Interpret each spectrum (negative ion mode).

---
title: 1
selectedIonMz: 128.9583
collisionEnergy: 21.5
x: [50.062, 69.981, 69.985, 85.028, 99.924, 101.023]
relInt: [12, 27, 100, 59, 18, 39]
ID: Likely inorganic or metal-containing ion. A better scan would help confirm this. The spectrum may be mixed. Eluted at 25.3 min.

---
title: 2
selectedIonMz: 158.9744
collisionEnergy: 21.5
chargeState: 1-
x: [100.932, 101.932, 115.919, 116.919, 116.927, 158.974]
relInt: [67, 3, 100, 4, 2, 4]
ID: Likely inorganic or metal-containing ion. Eluted at 25.4 min.

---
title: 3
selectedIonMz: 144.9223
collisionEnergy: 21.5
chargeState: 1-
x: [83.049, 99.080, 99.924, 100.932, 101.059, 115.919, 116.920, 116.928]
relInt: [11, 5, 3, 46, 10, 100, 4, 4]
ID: Likely inorganic or metal-containing ion. Eluted at 25.4 min.

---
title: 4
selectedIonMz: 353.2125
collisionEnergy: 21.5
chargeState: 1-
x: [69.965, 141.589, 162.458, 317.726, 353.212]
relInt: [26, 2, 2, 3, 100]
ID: Best ion formula, uncertain: C23H29O3-. A better scan would help confirm this. Eluted at 25.2 min.

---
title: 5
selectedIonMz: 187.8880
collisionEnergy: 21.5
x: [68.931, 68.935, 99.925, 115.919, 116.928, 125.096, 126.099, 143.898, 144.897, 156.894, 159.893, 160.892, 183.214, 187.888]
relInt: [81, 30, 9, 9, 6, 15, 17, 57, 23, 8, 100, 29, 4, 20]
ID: Likely inorganic or metal-containing ion. Eluted at 25.4 min.

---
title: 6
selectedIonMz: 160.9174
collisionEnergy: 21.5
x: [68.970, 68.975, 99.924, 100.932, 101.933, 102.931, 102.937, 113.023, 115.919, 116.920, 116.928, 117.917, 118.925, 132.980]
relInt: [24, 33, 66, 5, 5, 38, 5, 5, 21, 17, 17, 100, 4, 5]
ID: Likely inorganic or metal-containing ion. The spectrum may be mixed. Eluted at 25.3 min.

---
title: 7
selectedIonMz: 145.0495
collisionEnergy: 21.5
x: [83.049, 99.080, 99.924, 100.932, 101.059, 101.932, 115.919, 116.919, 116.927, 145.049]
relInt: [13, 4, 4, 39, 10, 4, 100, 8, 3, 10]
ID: Likely inorganic or metal-containing ion. The spectrum may be mixed. Eluted at 25.3 min.

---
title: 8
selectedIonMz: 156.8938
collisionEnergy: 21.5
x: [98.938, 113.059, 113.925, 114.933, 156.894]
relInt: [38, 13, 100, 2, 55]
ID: Likely inorganic or metal-containing ion. The spectrum may be mixed. Eluted at 25.4 min.

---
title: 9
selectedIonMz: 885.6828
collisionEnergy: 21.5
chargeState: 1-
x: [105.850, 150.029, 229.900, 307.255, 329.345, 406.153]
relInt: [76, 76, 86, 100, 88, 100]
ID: Best ion formula, uncertain: C54H93O9-. A better scan would help confirm this. Some main peaks are unassigned, so the spectrum may be mixed. Eluted at 25.2 min.

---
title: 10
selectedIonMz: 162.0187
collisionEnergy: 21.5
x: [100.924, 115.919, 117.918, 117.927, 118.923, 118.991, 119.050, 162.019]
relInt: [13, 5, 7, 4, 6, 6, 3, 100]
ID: Likely inorganic or metal-containing ion. The spectrum may be mixed. Eluted at 25.4 min.

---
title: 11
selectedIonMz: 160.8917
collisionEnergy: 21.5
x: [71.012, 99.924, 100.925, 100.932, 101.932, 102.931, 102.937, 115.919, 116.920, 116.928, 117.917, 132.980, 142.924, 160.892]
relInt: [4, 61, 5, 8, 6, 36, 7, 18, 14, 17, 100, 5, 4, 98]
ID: Likely inorganic or metal-containing ion. The spectrum may be mixed. Eluted at 25.3 min.

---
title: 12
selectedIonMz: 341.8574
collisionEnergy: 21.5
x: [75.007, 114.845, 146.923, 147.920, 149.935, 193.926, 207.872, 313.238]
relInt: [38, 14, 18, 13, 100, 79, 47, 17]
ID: Likely inorganic or metal-containing ion. Eluted at 25.4 min.

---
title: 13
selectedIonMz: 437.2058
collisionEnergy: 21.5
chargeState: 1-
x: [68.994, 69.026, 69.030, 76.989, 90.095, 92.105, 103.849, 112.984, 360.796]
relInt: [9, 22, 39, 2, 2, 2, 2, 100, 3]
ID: Best ion formula, uncertain: C23H30N2NaO5-. Another ion of the same compound would help confirm this. Eluted at 25.3 min.

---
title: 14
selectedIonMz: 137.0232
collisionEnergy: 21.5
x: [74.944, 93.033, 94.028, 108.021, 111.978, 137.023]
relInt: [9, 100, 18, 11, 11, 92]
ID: Precursor loses CO2 to 93.033. The spectrum may be mixed. Eluted at 25.4 min.

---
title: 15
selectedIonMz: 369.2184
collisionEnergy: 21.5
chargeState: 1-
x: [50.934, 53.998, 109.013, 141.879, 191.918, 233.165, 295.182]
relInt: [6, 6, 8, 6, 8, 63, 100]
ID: Best ion formula, uncertain: C22H29N2O3-. Eluted at 25.3 min.
Peaks:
53.998: C2NO-
233.165: C14H21N2O- loss of C8H8O2
295.182: C19H23N2O- loss of C3H6O2

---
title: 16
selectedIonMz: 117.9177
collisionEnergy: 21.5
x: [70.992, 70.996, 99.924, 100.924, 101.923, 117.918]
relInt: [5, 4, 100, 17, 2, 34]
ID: Likely inorganic or metal-containing ion. A better scan would help confirm this. The spectrum may be mixed. Eluted at 25.3 min.

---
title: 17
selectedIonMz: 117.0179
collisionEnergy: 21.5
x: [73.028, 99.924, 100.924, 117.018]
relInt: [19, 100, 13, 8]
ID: Likely inorganic or metal-containing ion. The spectrum may be mixed. Eluted at 25.3 min.

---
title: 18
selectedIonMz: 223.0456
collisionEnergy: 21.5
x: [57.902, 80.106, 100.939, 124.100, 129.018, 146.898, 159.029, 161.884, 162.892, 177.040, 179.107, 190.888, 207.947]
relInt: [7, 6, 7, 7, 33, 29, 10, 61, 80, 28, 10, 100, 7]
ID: Likely inorganic or metal-containing ion. The spectrum may be mixed. Eluted at 25.1 min.

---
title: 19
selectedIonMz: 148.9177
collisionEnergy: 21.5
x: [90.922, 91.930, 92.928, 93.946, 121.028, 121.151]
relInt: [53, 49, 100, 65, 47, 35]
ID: Likely inorganic or metal-containing ion. The spectrum may be mixed. Eluted at 25.3 min.

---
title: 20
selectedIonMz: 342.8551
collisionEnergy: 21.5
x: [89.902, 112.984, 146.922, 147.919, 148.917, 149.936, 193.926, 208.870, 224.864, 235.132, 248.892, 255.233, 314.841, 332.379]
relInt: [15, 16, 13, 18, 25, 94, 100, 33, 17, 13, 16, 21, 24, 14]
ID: Likely inorganic or metal-containing ion. Eluted at 25.3 min.

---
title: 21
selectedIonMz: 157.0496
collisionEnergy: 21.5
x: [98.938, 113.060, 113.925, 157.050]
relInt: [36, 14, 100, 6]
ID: Likely inorganic or metal-containing ion. The spectrum may be mixed. Eluted at 25.4 min.

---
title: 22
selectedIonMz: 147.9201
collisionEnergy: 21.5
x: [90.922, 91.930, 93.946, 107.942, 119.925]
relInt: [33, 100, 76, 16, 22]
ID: Likely inorganic or metal-containing ion. Eluted at 25.2 min.

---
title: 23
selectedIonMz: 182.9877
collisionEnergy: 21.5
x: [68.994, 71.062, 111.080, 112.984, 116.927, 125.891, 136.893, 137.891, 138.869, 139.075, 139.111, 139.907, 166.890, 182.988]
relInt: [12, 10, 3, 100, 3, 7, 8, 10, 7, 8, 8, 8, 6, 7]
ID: Likely inorganic or metal-containing ion. The spectrum may be mixed. Eluted at 25.4 min.

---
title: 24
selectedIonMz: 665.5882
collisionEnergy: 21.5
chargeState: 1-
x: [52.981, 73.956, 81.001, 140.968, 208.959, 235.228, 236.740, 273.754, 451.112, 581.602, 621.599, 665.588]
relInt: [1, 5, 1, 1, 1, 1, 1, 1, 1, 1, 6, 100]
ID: Likely inorganic or metal-containing ion. A better scan would help confirm this. Eluted at 25.2 min.

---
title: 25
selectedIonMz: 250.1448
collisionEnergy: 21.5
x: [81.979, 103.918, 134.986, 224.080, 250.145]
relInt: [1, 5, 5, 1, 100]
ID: Likely inorganic or metal-containing ion. A better scan would help confirm this. Eluted at 25.2 min.

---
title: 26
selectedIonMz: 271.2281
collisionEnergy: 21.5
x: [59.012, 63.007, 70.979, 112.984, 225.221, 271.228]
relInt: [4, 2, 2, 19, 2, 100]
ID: Best ion formula, uncertain: C16H31O3-. Eluted at 25.3 min.

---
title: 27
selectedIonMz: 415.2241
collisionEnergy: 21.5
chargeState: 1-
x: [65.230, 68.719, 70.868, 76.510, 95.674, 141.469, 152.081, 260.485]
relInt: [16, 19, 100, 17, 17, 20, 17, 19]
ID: Best ion formula, uncertain: C23H31N2O5-. Another ion of the same compound would help confirm this. Some main peaks are unassigned, so the spectrum may be mixed. Eluted at 25.3 min.

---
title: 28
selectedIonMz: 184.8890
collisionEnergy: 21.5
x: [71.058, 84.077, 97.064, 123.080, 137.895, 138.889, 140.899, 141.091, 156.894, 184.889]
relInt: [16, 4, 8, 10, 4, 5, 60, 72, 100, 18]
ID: Precursor loses CO to 156.894, CO2 to 140.899. The spectrum may be mixed. Eluted at 25.4 min.

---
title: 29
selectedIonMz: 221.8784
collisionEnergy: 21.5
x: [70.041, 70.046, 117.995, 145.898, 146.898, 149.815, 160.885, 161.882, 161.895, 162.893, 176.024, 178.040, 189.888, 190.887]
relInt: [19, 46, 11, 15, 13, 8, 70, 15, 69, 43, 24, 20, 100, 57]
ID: Likely inorganic or metal-containing ion. Eluted at 25.3 min.

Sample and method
Source: Solanum lycopersicum
Acquired on: Thermo Q Exactive Plus Orbitrap
Method: C30 reversed phase, negative mode
Extract: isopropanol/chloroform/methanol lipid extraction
Strain: Moneymaker
Treatment: control (no waterlogging)
Material: roots
Project: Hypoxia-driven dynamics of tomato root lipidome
